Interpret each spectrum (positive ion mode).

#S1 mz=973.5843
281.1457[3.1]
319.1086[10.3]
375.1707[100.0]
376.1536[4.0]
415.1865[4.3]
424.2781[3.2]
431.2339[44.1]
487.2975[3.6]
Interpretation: Ion formula probably C58H87O8P2+. Confidence 0.83. tR 6.0 min.
Annotated peaks: m/z 431.2339 C25H36O4P+; m/z 375.1707 C21H28O4P+; m/z 319.1086 C17H20O4P+
Possible structures for C29H43O4P [2M+H]+ (probability): CC(C)(C)c1cc2c(c(C(C)(C)C)c1)OP(=O)(O)Oc1c(cc(C(C)(C)C)cc1C(C)(C)C)C2 0.30; other 0.70

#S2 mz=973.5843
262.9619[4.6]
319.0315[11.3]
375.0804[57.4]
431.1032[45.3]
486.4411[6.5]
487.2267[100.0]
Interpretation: Ion formula probably C58H87O8P2+. This scan alone may not settle the call. Confidence 0.82. tR 6.0 min.
Annotated peaks: m/z 487.2267 C34H31O3+; m/z 431.1032 C25H20O5P+
Possible structures for C29H43O4P [2M+H]+ (probability): CC(C)(C)c1cc2c(c(C(C)(C)C)c1)OP(=O)(O)Oc1c(cc(C(C)(C)C)cc1C(C)(C)C)C2 0.30; other 0.70

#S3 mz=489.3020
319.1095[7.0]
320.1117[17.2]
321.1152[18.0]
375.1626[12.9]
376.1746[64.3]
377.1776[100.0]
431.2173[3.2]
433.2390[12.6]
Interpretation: Ion formula probably C29H44O4P+. What was isolated is the M+2 isotope of that ion. tR 6.0 min.

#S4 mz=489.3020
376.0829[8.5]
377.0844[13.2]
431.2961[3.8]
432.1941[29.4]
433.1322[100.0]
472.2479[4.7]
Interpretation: Ion formula probably C29H44O4P+. What was isolated is the M+2 isotope of that ion. tR 6.0 min.

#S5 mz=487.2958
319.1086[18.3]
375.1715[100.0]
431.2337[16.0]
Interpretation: [M+H]+ of C29H43O4P; best candidate, uncertain: CC(C)(C)c1cc2c(c(C(C)(C)C)c1)OP(=O)(O)Oc1c(cc(C(C)(C)C)cc1C(C)(C)C)C2. Class: Organic phosphoric acids and derivatives. Confidence 0.53. tR 6.0 min.
Annotated peaks: m/z 431.2337 C25H36O4P+ loss of C4H8; m/z 375.1715 C21H28O4P+ loss of C8H16; m/z 319.1086 C17H20O4P+ loss of C12H24
Possible structures for C29H43O4P [M+H]+ (probability): CC(C)(C)c1cc2c(c(C(C)(C)C)c1)OP(=O)(O)Oc1c(cc(C(C)(C)C)cc1C(C)(C)C)C2 0.53; CC(C)(C)c1ccc2c(C(C)(C)C)c1Cc1c(C(C)(C)C)ccc(c1C(C)(C)C)OP(=O)(O)O2 0.04; COP1(=O)Oc2c(cc(C(C)(C)C)cc2C(C)(C)C)-c2cc(C(C)(C)C)cc(C(C)(C)C)c2O1 0.04; CC(C)(C)c1cc2c(c(C(C)(C)C)c1)Cc1c(cc(C(C)(C)C)cc1C(C)(C)C)OP(=O)(O)O2 0.04; other 0.35

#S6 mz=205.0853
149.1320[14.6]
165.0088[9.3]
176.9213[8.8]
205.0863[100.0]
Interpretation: Ion formula probably C12H13O3+. tR 6.2 min.

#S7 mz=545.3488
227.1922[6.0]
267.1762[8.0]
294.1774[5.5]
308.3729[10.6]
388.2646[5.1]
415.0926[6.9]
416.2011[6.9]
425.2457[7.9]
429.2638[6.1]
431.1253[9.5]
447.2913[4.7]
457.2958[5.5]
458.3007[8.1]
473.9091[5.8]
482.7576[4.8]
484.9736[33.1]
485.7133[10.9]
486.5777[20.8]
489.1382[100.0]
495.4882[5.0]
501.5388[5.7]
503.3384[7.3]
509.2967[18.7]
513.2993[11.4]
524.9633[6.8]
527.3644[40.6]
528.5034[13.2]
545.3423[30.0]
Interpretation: Ion formula probably C31H50N2O4P+. Another ion of the same compound would help confirm this. Some main peaks are unassigned, so the spectrum may be mixed. tR 6.2 min.

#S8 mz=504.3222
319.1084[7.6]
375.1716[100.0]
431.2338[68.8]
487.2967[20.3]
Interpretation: Ion formula probably C29H47NO4P+. Confidence 0.59. tR 6.2 min.
Annotated peaks: m/z 487.2967 C29H44O4P+ loss of NH3; m/z 431.2338 C25H36O4P+ loss of C4H11N; m/z 375.1716 C21H28O4P+ loss of C8H19N; m/z 319.1084 C17H20O4P+ loss of C12H27N
Possible structures for C29H43O4P [M+NH4]+ (probability): CC(C)(C)c1cc2c(c(C(C)(C)C)c1)OP(=O)(O)Oc1c(cc(C(C)(C)C)cc1C(C)(C)C)C2 0.47; other 0.53

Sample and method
Mass spectrometer: LTQ Velos ETD
Method: lipidomics LC-MS/MS positive mode
Run type: pooled QC
Title: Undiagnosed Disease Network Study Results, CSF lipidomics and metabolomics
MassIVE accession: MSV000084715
